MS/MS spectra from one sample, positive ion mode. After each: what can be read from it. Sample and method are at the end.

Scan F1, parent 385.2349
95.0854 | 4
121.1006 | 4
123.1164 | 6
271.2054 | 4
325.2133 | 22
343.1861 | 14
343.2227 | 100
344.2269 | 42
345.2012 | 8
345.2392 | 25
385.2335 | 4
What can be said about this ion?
Ion C22H34NaO4+, likely [M+Na]+ of C22H34O4; structure open. It comes off at 633 s.
Fragment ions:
- 95.0854 = C7H11+
- 121.1006 = C9H13+
- 123.1164 = C9H15+
- 271.2054 = C19H27O+
- 325.2133 = C20H30NaO2+ (loss of C2H4O2)
- 343.2227 = C20H32NaO3+ (loss of C2H2O)
- 385.2335 = precursor

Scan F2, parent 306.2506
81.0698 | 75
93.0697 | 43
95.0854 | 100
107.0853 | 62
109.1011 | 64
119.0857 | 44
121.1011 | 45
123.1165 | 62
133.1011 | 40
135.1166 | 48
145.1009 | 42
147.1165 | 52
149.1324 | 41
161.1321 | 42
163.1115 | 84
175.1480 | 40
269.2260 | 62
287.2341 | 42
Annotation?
Low-mass fragments fit 123.1165 C9H15+, 109.1011 C8H13+, 95.0854 C7H11+, 93.0697 C7H9+, 81.0698 C6H9+. It comes off at 633 s.

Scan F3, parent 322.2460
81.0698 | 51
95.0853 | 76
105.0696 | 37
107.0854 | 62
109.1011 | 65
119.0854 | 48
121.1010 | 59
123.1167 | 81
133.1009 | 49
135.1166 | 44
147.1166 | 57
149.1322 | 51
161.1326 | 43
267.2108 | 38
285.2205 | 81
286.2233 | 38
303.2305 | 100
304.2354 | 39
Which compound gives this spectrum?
Low-mass fragments fit 123.1167 C9H15+, 121.1010 C9H13+, 119.0854 C9H11+, 109.1011 C8H13+, 107.0854 C8H11+, 105.0696 C8H9+, 95.0853 C7H11+, 81.0698 C6H9+. It comes off at 631 s.

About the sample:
The study covers: Aspergillaceae sp., Meruliaceae sp.
Mass spectrometer: Q Exactive Plus
Material: unwetted wood shavings
Extract: 50/50 methanol/water
Title: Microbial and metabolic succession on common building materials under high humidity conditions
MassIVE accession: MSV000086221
